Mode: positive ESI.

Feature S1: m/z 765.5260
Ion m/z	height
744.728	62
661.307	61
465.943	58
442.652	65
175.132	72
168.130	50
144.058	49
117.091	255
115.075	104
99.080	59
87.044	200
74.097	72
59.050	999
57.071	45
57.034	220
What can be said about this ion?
Small ions: 117.091 C6H13O2+, 115.075 C6H11O2+, 87.044 C4H7O2+, 74.097 C4H12N+, 59.050 C3H7O+, 57.034 C3H5O+. No formula scored well. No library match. It comes off at 562 s.

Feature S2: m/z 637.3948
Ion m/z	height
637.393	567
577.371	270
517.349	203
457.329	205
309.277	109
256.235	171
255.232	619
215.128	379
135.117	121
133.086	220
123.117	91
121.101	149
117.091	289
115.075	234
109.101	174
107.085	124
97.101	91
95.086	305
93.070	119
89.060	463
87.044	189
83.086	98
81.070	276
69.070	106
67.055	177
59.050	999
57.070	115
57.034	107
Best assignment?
Candidate ion formulas, none certain: C35H57O10+, score 0.69. The first would be C35H56O10 as [M+H]+. Under C35H57O10+: assigned ions: 577.371 C33H53O8+, 457.329 C29H45O4+, 309.277 C20H37O2+, 255.232 C16H31O2+, 215.128 C11H19O4+, 135.117 C10H15+, 123.117 C9H15+, 121.101 C9H13+, 117.091 C6H13O2+, 115.075 C6H11O2+, 109.101 C8H13+, 107.085 C8H11+, 97.101 C7H13+, 95.086 C7H11+, 93.070 C7H9+, 87.044 C4H7O2+, 83.086 C6H11+, 81.070 C6H9+, 69.070 C5H9+, 67.055 C5H7+, 59.050 C3H7O+, 57.070 C4H9+, 57.034 C3H5O+. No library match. It comes off at 480 s.

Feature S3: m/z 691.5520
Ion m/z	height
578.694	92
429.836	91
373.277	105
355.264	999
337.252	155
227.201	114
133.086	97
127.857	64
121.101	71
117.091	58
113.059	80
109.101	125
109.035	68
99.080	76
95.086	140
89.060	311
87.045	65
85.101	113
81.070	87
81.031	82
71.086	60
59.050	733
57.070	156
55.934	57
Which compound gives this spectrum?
Small ions: 121.101 C9H13+, 117.091 C6H13O2+, 113.059 C6H9O2+, 109.101 C8H13+, 99.080 C6H11O+, 95.086 C7H11+, 89.060 C4H9O2+, 87.045 C4H7O2+, 85.101 C6H13+, 81.070 C6H9+, 71.086 C5H11+, 59.050 C3H7O+, 57.070 C4H9+. Candidate ion formulas, none certain: C42H75O7+, score 0.31. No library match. It comes off at 526 s.

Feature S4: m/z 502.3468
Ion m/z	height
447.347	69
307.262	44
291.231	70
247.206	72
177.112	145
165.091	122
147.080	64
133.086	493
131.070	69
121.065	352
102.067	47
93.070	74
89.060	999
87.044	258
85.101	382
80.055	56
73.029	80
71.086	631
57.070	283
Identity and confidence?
Small ions: 131.070 C6H11O3+, 121.065 C8H9O+, 93.070 C7H9+, 89.060 C4H9O2+, 87.044 C4H7O2+, 85.101 C6H13+, 73.029 C3H5O2+, 71.086 C5H11+, 57.070 C4H9+. No formula scored well. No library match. It comes off at 394 s.

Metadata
Source: Homo sapiens
Acquired on: Q Exactive
Study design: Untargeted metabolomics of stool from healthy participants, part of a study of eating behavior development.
Material: stool
Method: C18 RP-UHPLC, Q Exactive, positive mode
Clinical group: healthy
Extract: ethanol-water (9:1)
Study: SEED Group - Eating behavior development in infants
